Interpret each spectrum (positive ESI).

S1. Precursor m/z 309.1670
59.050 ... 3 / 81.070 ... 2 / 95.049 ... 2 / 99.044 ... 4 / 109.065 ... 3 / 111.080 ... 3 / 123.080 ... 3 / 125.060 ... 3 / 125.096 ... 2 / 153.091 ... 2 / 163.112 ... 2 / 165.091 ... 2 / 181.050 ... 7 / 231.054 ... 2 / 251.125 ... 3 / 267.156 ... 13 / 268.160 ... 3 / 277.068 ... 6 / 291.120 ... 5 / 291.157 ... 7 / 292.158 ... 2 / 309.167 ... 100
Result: C15H26NaO5+; most likely C15H26O5 as [M+Na]+. No structure assigned. This scan alone may not settle the call. Confidence 0.87. Retention 2.0 min.
Peak assignments: m/z 309.167 C15H26NaO5+ (precursor) | m/z 291.157 C15H24NaO4+ (H2O lost) | m/z 267.156 C13H24NaO4+ (C2H2O lost) | m/z 251.125 C12H20NaO4+ (C3H6O lost) | m/z 165.091 C10H13O2+ | m/z 163.112 C11H15O+ | m/z 153.091 C9H13O2+ | m/z 125.096 C8H13O+ | m/z 125.060 C7H9O2+ | m/z 123.080 C8H11O+ | m/z 111.080 C7H11O+ | m/z 109.065 C7H9O+ | m/z 99.044 C5H7O2+ | m/z 95.049 C6H7O+ | m/z 81.070 C6H9+ | m/z 59.050 C3H7O+

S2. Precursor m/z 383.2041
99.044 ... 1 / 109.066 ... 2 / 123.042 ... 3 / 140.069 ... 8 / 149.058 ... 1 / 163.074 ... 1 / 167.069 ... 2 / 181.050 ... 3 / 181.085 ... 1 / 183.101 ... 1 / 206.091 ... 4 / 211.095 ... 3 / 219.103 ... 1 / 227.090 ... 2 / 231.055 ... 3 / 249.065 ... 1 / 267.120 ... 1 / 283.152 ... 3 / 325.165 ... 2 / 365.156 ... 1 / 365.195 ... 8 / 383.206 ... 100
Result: C18H32NaO7+; most likely C18H32O7 as [M+Na]+. No structure assigned. This scan alone may not settle the call. Confidence 0.73. Retention 2.0 min.
Peak assignments: m/z 383.206 C18H32NaO7+ (precursor) | m/z 365.195 C18H30NaO6+ (H2O lost) | m/z 283.152 C13H24NaO5+ | m/z 267.120 C12H20NaO5+ | m/z 227.090 C9H16NaO5+ | m/z 211.095 C9H16NaO4+ | m/z 183.101 C10H15O3+ | m/z 181.085 C10H13O3+ | m/z 181.050 C9H9O4+ | m/z 167.069 C9H11O3+ | m/z 163.074 C8H12NaO2+ | m/z 149.058 C7H10NaO2+ | m/z 123.042 C5H8NaO2+ | m/z 109.066 C7H9O+ | m/z 99.044 C5H7O2+

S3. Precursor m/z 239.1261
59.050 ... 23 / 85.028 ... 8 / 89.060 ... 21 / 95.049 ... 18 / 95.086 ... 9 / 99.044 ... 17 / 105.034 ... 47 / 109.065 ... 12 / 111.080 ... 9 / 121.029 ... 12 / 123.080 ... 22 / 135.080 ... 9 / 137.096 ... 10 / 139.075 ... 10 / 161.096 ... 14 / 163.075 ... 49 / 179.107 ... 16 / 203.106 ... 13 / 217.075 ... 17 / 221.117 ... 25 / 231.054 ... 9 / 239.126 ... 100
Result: Precursor loses 2 H2O to 203.106. Fragments with one fitting formula: 95.086 C7H11+, 89.060 C4H9O2+, 85.028 C4H5O2+, 59.050 C3H7O+. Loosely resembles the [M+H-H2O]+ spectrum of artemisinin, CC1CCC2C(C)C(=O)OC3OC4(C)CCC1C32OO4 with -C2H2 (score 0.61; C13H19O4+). Retention 2.0 min.

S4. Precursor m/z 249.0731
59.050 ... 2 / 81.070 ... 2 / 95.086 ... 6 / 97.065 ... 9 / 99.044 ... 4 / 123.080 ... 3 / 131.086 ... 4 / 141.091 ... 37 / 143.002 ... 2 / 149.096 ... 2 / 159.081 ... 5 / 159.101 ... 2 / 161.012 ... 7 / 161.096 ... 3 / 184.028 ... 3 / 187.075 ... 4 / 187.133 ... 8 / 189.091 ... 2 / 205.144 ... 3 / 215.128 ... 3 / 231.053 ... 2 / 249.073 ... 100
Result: C11H14NaO5+; most likely C11H14O5 as [M+Na]+. No structure assigned. This scan alone may not settle the call. Confidence 0.71. Retention 2.0 min.
Peak assignments: m/z 249.073 C11H14NaO5+ (precursor) | m/z 141.091 C8H13O2+ | m/z 131.086 C10H11+ | m/z 123.080 C8H11O+ | m/z 99.044 C5H7O2+ | m/z 97.065 C6H9O+ | m/z 95.086 C7H11+ | m/z 81.070 C6H9+ | m/z 59.050 C3H7O+

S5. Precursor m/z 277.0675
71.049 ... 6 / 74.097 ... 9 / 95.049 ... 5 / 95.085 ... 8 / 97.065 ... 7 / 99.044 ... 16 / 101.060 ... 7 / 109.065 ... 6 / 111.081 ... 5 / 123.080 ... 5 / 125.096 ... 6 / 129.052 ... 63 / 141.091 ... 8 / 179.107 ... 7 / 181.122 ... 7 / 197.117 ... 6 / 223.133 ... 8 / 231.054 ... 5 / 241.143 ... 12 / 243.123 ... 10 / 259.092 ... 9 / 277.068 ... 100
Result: Tentatively 2-[2-(2-hydroxyethoxy)ethoxycarbonyl]benzoic acid, O=C(O)c1ccccc1C(=O)OCCOCCO (C12H14O6, [M+Na]+). This scan alone may not settle the call. Confidence 0.50. Retention 2.0 min.
Possible structures for C12H14O6 [M+Na]+ (probability): 2-[2-(2-hydroxyethoxy)ethoxycarbonyl]benzoic acid, O=C(O)c1ccccc1C(=O)OCCOCCO 50% | other 50%
Peak assignments: m/z 277.068 C12H14NaO6+ (precursor) | m/z 141.091 C8H13O2+ | m/z 129.052 C4H10NaO3+ | m/z 125.096 C8H13O+ | m/z 123.080 C8H11O+ | m/z 111.081 C7H11O+ | m/z 109.065 C7H9O+ | m/z 101.060 C5H9O2+ | m/z 99.044 C5H7O2+ | m/z 97.065 C6H9O+ | m/z 95.085 C7H11+ | m/z 95.049 C6H7O+ | m/z 71.049 C4H7O+

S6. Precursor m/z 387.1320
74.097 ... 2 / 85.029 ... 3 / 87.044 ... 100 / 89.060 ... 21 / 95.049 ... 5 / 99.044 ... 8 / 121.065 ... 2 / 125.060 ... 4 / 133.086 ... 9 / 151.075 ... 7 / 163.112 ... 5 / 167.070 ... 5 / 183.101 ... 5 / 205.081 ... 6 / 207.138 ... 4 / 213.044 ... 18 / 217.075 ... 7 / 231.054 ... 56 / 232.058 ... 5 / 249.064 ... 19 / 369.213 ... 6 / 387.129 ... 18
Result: Fragments with one fitting formula: 89.060 C4H9O2+, 87.044 C4H7O2+. Candidate ion formulas, none certain: C15H23N4O6S+ (score 0.14, explains 96%). Retention 2.0 min.

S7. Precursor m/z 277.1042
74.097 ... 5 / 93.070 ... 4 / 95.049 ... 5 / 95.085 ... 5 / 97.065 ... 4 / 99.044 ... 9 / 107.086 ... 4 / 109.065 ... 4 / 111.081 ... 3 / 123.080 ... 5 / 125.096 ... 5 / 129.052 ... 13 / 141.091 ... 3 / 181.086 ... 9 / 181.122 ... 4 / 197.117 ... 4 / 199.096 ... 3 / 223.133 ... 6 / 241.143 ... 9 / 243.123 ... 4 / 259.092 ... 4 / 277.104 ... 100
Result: C13H18NaO5+; most likely C13H18O5 as [M+Na]+. No structure assigned. Confidence 0.76. Retention 2.1 min.
Peak assignments: m/z 277.104 C13H18NaO5+ (precursor) | m/z 199.096 C10H15O4+ (C3H3NaO lost) | m/z 197.117 C11H17O3+ (C2HNaO2 lost) | m/z 181.122 C11H17O2+ (C2HNaO3 lost) | m/z 181.086 C10H13O3+ (C3H5NaO2 lost) | m/z 141.091 C8H13O2+ | m/z 129.052 C4H10NaO3+ | m/z 125.096 C8H13O+ | m/z 123.080 C8H11O+ | m/z 111.081 C7H11O+ | m/z 109.065 C7H9O+ | m/z 107.086 C8H11+ | m/z 99.044 C5H7O2+ | m/z 97.065 C6H9O+ | m/z 95.085 C7H11+ | m/z 95.049 C6H7O+ | m/z 93.070 C7H9+

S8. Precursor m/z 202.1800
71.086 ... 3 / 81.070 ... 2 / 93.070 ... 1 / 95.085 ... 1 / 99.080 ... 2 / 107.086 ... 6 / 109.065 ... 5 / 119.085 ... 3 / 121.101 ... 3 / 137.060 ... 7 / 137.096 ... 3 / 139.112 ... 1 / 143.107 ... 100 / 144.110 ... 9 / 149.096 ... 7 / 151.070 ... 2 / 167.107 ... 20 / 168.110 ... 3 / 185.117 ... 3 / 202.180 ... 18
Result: [M]+ of C11H24NO2; a weak lead is Hexanoylcholine, CCCCCC(=O)OCC[N+](C)(C)C or something close to it. Confidence 0.51. Retention 2.1 min.
Possible structures for C11H24NO2 [M]+ (probability): Hexanoylcholine, CCCCCC(=O)OCC[N+](C)(C)C 42% | other 58%
Peak assignments: m/z 202.180 C11H24NO2+ (precursor) | m/z 143.107 C8H15O2+ (C3H9N lost) | m/z 109.065 C7H9O+ (C4H15NO lost) | m/z 107.086 C8H11+ (C3H13NO2 lost)

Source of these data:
Organism: Homo sapiens
Mass spectrometer: Q Exactive
Time: day 3
Material: arm skin swab
Extract: ethanol-water (9:1)
Method: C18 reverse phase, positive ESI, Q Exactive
